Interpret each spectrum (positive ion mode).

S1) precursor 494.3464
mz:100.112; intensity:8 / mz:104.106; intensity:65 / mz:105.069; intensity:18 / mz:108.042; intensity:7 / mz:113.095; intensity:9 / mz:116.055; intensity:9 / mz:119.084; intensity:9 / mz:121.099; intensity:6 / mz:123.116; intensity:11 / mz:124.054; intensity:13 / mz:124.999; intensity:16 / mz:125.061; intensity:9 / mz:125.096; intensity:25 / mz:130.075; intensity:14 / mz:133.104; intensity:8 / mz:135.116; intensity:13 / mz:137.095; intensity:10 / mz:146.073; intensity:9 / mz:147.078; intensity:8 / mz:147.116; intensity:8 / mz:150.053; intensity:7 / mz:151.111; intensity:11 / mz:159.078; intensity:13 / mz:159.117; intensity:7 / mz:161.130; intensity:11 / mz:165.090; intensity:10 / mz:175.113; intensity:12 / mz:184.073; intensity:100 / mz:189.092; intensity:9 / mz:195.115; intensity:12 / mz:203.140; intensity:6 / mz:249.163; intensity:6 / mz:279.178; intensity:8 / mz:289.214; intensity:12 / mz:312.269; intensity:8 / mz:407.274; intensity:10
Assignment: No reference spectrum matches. No formula scored well. Small ions: 159.117 C12H15+, 147.116 C11H15+, 123.116 C9H15+, 105.069 C8H9+, 104.106 C5H14NO+, 100.112 C6H14N+. Possible markers: 104.106 (choline). It comes off at 11.5 min.

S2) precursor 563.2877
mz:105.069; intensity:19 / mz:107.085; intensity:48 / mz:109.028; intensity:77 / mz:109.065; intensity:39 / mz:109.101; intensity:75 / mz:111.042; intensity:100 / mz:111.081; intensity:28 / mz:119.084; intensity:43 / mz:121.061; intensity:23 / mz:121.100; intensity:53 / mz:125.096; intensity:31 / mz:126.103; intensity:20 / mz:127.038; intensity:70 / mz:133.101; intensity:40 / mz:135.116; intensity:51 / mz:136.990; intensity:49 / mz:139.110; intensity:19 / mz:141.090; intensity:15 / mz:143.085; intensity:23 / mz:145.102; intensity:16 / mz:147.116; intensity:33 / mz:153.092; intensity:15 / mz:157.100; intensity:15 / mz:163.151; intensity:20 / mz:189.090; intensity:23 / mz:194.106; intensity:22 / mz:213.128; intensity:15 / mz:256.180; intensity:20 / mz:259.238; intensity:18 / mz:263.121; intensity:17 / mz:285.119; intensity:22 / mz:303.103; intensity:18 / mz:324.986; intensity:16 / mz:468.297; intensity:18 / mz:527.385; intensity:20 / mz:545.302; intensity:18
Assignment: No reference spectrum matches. No formula scored well. Small ions: 153.092 C9H13O2+, 147.116 C11H15+, 145.102 C11H13+, 109.101 C8H13+, 105.069 C8H9+. It comes off at 11.4 min.

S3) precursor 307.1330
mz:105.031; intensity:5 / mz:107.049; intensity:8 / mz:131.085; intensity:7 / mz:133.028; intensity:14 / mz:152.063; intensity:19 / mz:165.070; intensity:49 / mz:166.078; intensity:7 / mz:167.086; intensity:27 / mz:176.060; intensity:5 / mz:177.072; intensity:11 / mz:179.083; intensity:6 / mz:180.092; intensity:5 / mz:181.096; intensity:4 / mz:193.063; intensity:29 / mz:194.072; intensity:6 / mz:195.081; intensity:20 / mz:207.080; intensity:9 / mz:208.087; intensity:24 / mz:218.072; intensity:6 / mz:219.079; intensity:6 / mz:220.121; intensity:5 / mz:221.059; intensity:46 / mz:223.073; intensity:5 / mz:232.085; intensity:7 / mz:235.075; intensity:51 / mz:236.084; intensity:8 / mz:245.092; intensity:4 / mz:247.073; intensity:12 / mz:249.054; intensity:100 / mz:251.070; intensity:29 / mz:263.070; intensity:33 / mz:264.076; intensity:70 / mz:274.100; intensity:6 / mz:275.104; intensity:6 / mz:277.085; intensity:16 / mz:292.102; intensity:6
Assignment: Likely calcium adduct ion: CaC14H23N2O3+. It comes off at 11.7 min.

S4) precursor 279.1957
mz:105.070; intensity:100; assignment:C8H9+ / mz:107.049; intensity:9; assignment:C7H7O+ / mz:107.085; intensity:42; assignment:C8H11+ / mz:109.063; intensity:36; assignment:C7H9O+ / mz:109.101; intensity:17; assignment:C8H13+ / mz:111.043; intensity:17; assignment:C6H7O2+ / mz:117.033; intensity:4; assignment:C8H5O+ / mz:117.067; intensity:12 / mz:119.085; intensity:15; assignment:C9H11+ / mz:123.044; intensity:10; assignment:C7H7O2+ / mz:123.078; intensity:10 / mz:125.060; intensity:15; assignment:C7H9O2+ / mz:128.062; intensity:7 / mz:129.075; intensity:3 / mz:130.076; intensity:6 / mz:131.085; intensity:19; assignment:C10H11+ / mz:133.100; intensity:4 / mz:135.115; intensity:11; assignment:C10H15+ / mz:144.094; intensity:23 / mz:145.102; intensity:8; assignment:C11H13+ / mz:147.078; intensity:5 / mz:149.022; intensity:28 / mz:149.051; intensity:5 / mz:152.063; intensity:9 / mz:166.075; intensity:6 / mz:167.049; intensity:6 / mz:167.081; intensity:4 / mz:171.064; intensity:13 / mz:171.082; intensity:3 / mz:171.102; intensity:3 / mz:173.128; intensity:10 / mz:183.116; intensity:3 / mz:189.068; intensity:7 / mz:236.154; intensity:11
Assignment: Ion C17H27O3+, likely [M+H]+ of C17H26O3; structure open. It comes off at 11.7 min.

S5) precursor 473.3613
mz:105.069; intensity:30; assignment:C8H9+ / mz:107.085; intensity:100; assignment:C8H11+ / mz:109.100; intensity:22; assignment:C8H13+ / mz:111.043; intensity:10; assignment:C6H7O2+ / mz:111.078; intensity:22 / mz:112.082; intensity:8 / mz:119.084; intensity:57; assignment:C9H11+ / mz:121.065; intensity:13; assignment:C8H9O+ / mz:121.101; intensity:11 / mz:123.081; intensity:18; assignment:C8H11O+ / mz:124.083; intensity:8 / mz:133.100; intensity:39 / mz:135.117; intensity:8; assignment:C10H15+ / mz:145.102; intensity:37; assignment:C11H13+ / mz:147.117; intensity:22; assignment:C11H15+ / mz:148.107; intensity:9 / mz:151.110; intensity:13; assignment:C10H15O+ / mz:157.100; intensity:14; assignment:C12H13+ / mz:159.117; intensity:35; assignment:C12H15+ / mz:163.115; intensity:11 / mz:163.146; intensity:10; assignment:C12H19+ / mz:172.121; intensity:10 / mz:175.109; intensity:18 / mz:175.149; intensity:13; assignment:C13H19+ / mz:177.163; intensity:12; assignment:C13H21+ / mz:187.148; intensity:22; assignment:C14H19+ / mz:189.163; intensity:19; assignment:C14H21+ / mz:190.129; intensity:9 / mz:199.149; intensity:9; assignment:C15H19+ / mz:205.158; intensity:9; assignment:C14H21O+ / mz:213.164; intensity:14; assignment:C16H21+ / mz:236.105; intensity:13 / mz:236.147; intensity:12 / mz:237.153; intensity:26 / mz:243.212; intensity:8 / mz:285.218; intensity:10; assignment:C20H29O+
Assignment: Ion C30H49O4+, likely [M+H]+ of C30H48O4; structure open. It comes off at 11.6 min.

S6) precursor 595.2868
mz:107.081; intensity:5 / mz:108.085; intensity:9 / mz:109.064; intensity:4; assignment:C7H9O+ / mz:109.101; intensity:8; assignment:C8H13+ / mz:135.119; intensity:19 / mz:145.102; intensity:7; assignment:C11H13+ / mz:149.096; intensity:4 / mz:159.117; intensity:5; assignment:C12H15+ / mz:160.124; intensity:8 / mz:175.149; intensity:5; assignment:C13H19+ / mz:176.991; intensity:12; assignment:C3H7NaO5P+ / mz:180.070; intensity:5 / mz:180.970; intensity:6 / mz:183.116; intensity:5; assignment:C14H15+ / mz:195.003; intensity:13 / mz:196.038; intensity:4 / mz:203.051; intensity:34; assignment:C6H12NaO6+ / mz:205.120; intensity:4 / mz:212.999; intensity:3 / mz:215.106; intensity:7; assignment:C14H15O2+ / mz:232.143; intensity:4 / mz:236.998; intensity:6 / mz:255.102; intensity:4 / mz:263.037; intensity:4 / mz:265.008; intensity:48 / mz:279.011; intensity:5 / mz:283.018; intensity:42 / mz:285.218; intensity:4 / mz:301.014; intensity:4 / mz:313.273; intensity:100; assignment:C19H37O3+ / mz:317.194; intensity:4 / mz:353.265; intensity:6 / mz:357.049; intensity:7 / mz:415.220; intensity:16; assignment:C19H37NaO6P+ / mz:433.230; intensity:16; assignment:C19H39NaO7P+ / mz:595.292; intensity:8
Assignment: Likely the lipid LPI 16:0 (C25H49O12P, [M+Na]+). It comes off at 11.6 min.

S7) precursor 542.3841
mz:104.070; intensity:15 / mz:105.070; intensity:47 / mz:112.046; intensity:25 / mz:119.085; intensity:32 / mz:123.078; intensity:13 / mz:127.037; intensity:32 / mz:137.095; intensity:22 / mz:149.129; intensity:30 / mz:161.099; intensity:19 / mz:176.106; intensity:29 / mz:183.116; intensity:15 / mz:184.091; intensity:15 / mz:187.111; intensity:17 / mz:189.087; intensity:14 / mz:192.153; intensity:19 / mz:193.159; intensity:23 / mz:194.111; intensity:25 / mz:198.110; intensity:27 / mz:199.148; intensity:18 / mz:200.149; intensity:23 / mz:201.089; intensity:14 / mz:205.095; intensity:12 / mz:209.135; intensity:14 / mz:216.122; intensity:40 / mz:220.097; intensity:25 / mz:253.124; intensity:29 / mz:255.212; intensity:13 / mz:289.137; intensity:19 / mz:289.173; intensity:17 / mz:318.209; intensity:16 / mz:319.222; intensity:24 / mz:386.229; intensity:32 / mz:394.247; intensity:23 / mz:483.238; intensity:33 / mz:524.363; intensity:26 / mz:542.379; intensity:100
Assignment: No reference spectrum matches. No formula scored well. Small ions: 119.085 C9H11+, 105.070 C8H9+, 104.070 C4H10NO2+. It comes off at 11.4 min.

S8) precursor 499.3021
mz:100.046; intensity:16 / mz:109.062; intensity:11; assignment:C5H10NaO+ / mz:109.098; intensity:10 / mz:119.084; intensity:69; assignment:C9H11+ / mz:133.100; intensity:26 / mz:134.104; intensity:34 / mz:134.119; intensity:7 / mz:137.098; intensity:9 / mz:145.101; intensity:22; assignment:C11H13+ / mz:147.080; intensity:8; assignment:C10H11O+ / mz:147.117; intensity:30; assignment:C11H15+ / mz:149.110; intensity:22 / mz:150.095; intensity:12 / mz:159.117; intensity:38; assignment:C12H15+ / mz:161.059; intensity:12; assignment:C10H9O2+ / mz:161.133; intensity:23 / mz:165.126; intensity:10 / mz:171.113; intensity:7 / mz:173.131; intensity:9; assignment:C13H17+ / mz:176.070; intensity:8 / mz:177.089; intensity:10 / mz:177.126; intensity:17; assignment:C12H17O+ / mz:186.066; intensity:100 / mz:189.058; intensity:13 / mz:195.115; intensity:13 / mz:201.125; intensity:9; assignment:C12H18NaO+ / mz:203.110; intensity:19 / mz:219.156; intensity:14 / mz:223.130; intensity:12 / mz:233.132; intensity:15; assignment:C18H17+ / mz:237.130; intensity:8 / mz:276.202; intensity:11 / mz:279.213; intensity:15 / mz:301.198; intensity:31 / mz:319.218; intensity:8 / mz:499.298; intensity:11; assignment:C28H44NaO6+ (precursor)
Assignment: Ion formula probably C28H44NaO6+. Another ion of the same compound would help confirm this. It comes off at 11.4 min.

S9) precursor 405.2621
mz:105.070; intensity:100; assignment:C8H9+ / mz:107.085; intensity:61; assignment:C8H11+ / mz:109.029; intensity:17; assignment:C6H5O2+ / mz:109.065; intensity:30; assignment:C7H9O+ / mz:113.058; intensity:30; assignment:C6H9O2+ / mz:117.070; intensity:21; assignment:C9H9+ / mz:119.084; intensity:19 / mz:121.062; intensity:19; assignment:C6H10NaO+ / mz:121.100; intensity:18 / mz:122.102; intensity:11 / mz:126.100; intensity:17 / mz:128.060; intensity:27 / mz:131.084; intensity:10 / mz:137.131; intensity:16; assignment:C10H17+ / mz:143.085; intensity:13; assignment:C11H11+ / mz:149.059; intensity:12; assignment:C9H9O2+ / mz:159.078; intensity:27; assignment:C9H12NaO+ / mz:159.117; intensity:24; assignment:C12H15+ / mz:161.055; intensity:17 / mz:163.080; intensity:16 / mz:167.082; intensity:10 / mz:169.099; intensity:10 / mz:171.115; intensity:15 / mz:173.096; intensity:10; assignment:C12H13O+ / mz:173.132; intensity:10; assignment:C13H17+ / mz:174.102; intensity:38 / mz:177.087; intensity:14; assignment:C9H14NaO2+ / mz:179.091; intensity:13; assignment:C7H15O5+ / mz:183.116; intensity:14; assignment:C14H15+ / mz:187.147; intensity:12; assignment:C14H19+ / mz:196.086; intensity:11 / mz:196.121; intensity:14 / mz:260.153; intensity:21 / mz:274.130; intensity:22 / mz:275.173; intensity:10 / mz:302.107; intensity:11
Assignment: Ion C22H38NaO5+, likely [M+Na]+ of C22H38O5; structure open. Another ion of the same compound would help confirm this. It comes off at 11.6 min.

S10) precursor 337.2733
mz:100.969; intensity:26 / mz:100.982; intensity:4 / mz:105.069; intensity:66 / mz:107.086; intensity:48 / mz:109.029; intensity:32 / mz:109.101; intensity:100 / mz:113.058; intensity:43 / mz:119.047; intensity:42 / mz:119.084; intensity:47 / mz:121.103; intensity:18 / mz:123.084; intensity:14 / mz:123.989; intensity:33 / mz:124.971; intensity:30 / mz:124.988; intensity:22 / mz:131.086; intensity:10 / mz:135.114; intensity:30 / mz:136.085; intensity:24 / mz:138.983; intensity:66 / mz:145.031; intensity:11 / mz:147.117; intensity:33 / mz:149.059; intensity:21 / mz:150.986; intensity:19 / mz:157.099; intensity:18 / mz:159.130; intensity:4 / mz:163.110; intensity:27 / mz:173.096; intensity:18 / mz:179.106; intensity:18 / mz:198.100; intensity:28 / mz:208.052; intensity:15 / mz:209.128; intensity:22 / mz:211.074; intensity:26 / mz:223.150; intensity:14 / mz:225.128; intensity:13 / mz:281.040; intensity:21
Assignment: Composition C21H37O3+; not identified further. Much of the strong signal is not assigned to this ion. It comes off at 11.4 min.

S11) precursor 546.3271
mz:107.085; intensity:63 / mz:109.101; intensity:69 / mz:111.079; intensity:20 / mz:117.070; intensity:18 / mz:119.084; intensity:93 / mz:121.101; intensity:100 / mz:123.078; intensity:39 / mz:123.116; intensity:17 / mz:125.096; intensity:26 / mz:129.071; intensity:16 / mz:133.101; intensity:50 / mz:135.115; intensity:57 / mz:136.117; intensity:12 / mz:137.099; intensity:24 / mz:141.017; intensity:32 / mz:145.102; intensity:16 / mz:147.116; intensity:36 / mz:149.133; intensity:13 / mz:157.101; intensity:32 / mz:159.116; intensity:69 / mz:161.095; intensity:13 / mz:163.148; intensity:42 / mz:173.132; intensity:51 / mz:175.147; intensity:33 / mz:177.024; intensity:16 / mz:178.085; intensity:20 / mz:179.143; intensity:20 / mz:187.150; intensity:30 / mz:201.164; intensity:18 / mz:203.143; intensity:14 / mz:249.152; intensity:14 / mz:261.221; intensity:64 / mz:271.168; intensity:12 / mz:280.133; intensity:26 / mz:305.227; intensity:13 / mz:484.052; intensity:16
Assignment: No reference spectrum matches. Ranked ion formulas (unconfirmed): C27H48NO10+ (score 0.50, explains 88%). Small ions: 173.132 C13H17+, 163.148 C12H19+, 159.116 C12H15+, 157.101 C12H13+, 149.133 C11H17+, 145.102 C11H13+, 123.116 C9H15+, 117.070 C9H9+. It comes off at 11.4 min.

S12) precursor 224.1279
mz:102.047; intensity:6 / mz:103.054; intensity:100; assignment:C8H7+ / mz:106.071; intensity:13 / mz:116.059; intensity:19 / mz:119.047; intensity:14 / mz:120.057; intensity:23 / mz:145.102; intensity:29; assignment:C11H13+
Assignment: Ion formula probably C12H18NO3+. It comes off at 11.4 min.

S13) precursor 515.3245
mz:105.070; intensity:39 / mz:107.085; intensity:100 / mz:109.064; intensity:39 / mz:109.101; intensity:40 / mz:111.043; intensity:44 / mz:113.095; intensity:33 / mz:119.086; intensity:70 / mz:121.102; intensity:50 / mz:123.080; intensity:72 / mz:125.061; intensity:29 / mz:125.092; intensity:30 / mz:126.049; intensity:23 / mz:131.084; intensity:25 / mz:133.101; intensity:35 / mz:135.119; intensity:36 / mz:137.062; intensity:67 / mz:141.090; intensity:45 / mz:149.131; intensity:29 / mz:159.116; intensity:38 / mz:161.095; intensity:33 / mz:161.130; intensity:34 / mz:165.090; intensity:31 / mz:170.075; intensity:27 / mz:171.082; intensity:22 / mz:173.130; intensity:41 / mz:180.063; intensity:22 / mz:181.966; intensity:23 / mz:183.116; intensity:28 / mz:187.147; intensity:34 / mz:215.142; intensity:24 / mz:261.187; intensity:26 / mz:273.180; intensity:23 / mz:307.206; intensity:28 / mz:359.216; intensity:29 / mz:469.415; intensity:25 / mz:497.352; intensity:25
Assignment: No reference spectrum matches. No formula scored well. Small ions: 119.086 C9H11+, 109.101 C8H13+, 105.070 C8H9+. It comes off at 11.3 min.

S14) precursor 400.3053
mz:101.059; intensity:11; assignment:C5H9O2+ / mz:101.096; intensity:13; assignment:C6H13O+ / mz:105.070; intensity:16; assignment:C8H9+ / mz:107.085; intensity:89; assignment:C8H11+ / mz:109.065; intensity:42; assignment:C7H9O+ / mz:109.101; intensity:54; assignment:C8H13+ / mz:111.044; intensity:66; assignment:C6H7O2+ / mz:111.080; intensity:43; assignment:C7H11O+ / mz:119.084; intensity:15; assignment:C9H11+ / mz:121.100; intensity:81 / mz:123.080; intensity:15; assignment:C8H11O+ / mz:123.117; intensity:78; assignment:C9H15+ / mz:125.059; intensity:14; assignment:C7H9O2+ / mz:125.096; intensity:9; assignment:C8H13O+ / mz:131.085; intensity:8; assignment:C10H11+ / mz:133.100; intensity:19 / mz:135.078; intensity:8 / mz:135.116; intensity:32; assignment:C10H15+ / mz:137.059; intensity:27; assignment:C8H9O2+ / mz:139.075; intensity:13; assignment:C8H11O2+ / mz:145.099; intensity:22; assignment:C11H13+ / mz:147.116; intensity:11; assignment:C11H15+ / mz:149.132; intensity:47; assignment:C11H17+ / mz:159.116; intensity:27; assignment:C12H15+ / mz:161.131; intensity:18; assignment:C12H17+ / mz:163.111; intensity:14; assignment:C11H15O+ / mz:163.146; intensity:11 / mz:165.090; intensity:7; assignment:C10H13O2+ / mz:165.126; intensity:13; assignment:C11H17O+ / mz:175.145; intensity:10 / mz:177.127; intensity:35; assignment:C12H17O+ / mz:177.163; intensity:18; assignment:C13H21+ / mz:205.194; intensity:17; assignment:C15H25+ / mz:223.204; intensity:100; assignment:C15H27O+ / mz:233.187; intensity:9 / mz:347.262; intensity:9
Assignment: Ion C22H42NO5+, likely [M+NH4]+ of C22H38O5; structure open. It comes off at 11.6 min.

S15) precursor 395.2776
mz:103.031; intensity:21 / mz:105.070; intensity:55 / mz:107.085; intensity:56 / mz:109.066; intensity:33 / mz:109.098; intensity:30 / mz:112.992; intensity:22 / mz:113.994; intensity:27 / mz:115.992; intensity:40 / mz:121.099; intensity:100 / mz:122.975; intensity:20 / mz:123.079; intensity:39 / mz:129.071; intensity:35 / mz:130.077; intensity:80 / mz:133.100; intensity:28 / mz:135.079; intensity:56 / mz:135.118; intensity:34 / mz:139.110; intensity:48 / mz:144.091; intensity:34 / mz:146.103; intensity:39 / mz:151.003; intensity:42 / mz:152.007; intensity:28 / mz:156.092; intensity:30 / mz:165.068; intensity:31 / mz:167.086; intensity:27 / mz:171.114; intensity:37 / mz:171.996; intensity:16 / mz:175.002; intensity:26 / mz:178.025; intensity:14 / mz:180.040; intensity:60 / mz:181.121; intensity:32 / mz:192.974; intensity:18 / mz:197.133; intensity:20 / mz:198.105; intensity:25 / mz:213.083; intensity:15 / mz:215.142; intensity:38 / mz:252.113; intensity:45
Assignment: Ion formula probably C23H39O5+. It comes off at 11.4 min.

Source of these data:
Source: Oldenlandia diffusa
Mass spectrometer: 6545 Q-TOF LC/MS
Preparation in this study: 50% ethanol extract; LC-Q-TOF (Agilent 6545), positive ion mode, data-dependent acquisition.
Study design: Herbal medicine extract of Oldenlandia diffusa (BHSSC) was prepared with 50% ethanol and profiled by LC-Q-TOF in positive ion mode. Five replicate data-dependent acquisition runs are provided with no comparison groups.
Sample: material: herbal medicine (traditional Chinese medicine) extract; extract: 50% ethanol
Title: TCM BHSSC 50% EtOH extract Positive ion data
